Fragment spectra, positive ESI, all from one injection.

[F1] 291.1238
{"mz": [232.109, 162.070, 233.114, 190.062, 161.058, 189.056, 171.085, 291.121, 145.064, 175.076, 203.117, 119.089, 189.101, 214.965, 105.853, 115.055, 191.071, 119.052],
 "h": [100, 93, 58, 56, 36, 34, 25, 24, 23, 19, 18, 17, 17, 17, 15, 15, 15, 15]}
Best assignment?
Best ion formula, uncertain: C16H19O5+. This scan alone may not settle the call. Much of the strong signal is not assigned to this ion. RT = 5.0 min

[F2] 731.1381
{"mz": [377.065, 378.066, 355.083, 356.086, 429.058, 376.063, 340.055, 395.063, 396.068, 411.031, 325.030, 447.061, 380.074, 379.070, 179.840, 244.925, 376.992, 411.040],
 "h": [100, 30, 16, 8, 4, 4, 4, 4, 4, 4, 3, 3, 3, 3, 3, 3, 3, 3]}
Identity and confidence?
Tentative formulas, best first: C33H31O19+ (score 0.14, explains 87%). RT = 5.3 min

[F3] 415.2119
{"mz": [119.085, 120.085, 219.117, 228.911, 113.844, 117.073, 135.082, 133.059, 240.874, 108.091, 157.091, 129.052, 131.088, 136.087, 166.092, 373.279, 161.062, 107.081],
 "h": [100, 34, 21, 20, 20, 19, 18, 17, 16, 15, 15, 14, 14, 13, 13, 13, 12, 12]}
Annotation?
Best ion formula, uncertain: C24H31O6+. Much of the strong signal is not assigned to this ion. RT = 5.4 min

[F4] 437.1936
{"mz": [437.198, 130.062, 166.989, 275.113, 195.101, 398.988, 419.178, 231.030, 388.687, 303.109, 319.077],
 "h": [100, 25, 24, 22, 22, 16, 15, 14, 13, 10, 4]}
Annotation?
Best ion formula, uncertain: C24H30NaO6+. This scan alone may not settle the call. RT = 5.3 min

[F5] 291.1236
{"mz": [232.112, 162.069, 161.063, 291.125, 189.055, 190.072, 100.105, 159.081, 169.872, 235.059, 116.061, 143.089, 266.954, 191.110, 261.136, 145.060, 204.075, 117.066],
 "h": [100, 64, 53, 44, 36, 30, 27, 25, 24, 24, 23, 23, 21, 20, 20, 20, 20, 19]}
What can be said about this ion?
Best ion formula, uncertain: C16H19O5+. Much of the strong signal is not assigned to this ion. RT = 4.9 min

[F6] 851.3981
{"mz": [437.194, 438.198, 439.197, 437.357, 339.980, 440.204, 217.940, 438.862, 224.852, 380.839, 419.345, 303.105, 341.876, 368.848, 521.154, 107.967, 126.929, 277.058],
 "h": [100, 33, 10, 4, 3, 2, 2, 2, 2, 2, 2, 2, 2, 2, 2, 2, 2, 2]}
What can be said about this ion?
Best ion formula, uncertain: C48H60NaO12+. This scan alone may not settle the call. RT = 5.4 min

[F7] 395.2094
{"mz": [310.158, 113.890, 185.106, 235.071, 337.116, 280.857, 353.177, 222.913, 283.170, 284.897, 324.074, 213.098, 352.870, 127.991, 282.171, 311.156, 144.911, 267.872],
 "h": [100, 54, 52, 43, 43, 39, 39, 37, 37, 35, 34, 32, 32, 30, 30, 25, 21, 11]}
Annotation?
Best ion formula, uncertain: C22H27N4O3+. This scan alone may not settle the call. Much of the strong signal is not assigned to this ion. RT = 5.4 min

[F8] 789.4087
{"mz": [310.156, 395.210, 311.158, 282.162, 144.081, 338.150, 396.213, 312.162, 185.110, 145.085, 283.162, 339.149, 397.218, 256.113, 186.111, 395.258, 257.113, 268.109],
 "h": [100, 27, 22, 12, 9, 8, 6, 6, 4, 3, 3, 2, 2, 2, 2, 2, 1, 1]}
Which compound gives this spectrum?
[2M+H]+ of C22H26N4O3; a weak lead is CC(C)C(C(=O)NC1CC1)N1C(=O)N2CCc3c([nH]c4ccccc34)C2(C)C1=O or something close to it. Another ion of the same compound would help confirm this. RT = 5.2 min.
Fragment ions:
144.081: C10H10N+
282.162: C17H20N3O+
310.156: C18H20N3O2+

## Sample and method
MS platform: maXis
Run type: standard
Method: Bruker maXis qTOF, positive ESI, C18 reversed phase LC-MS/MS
Material: natural product library compound MLS001139239
Study: NIH Natural Products Library
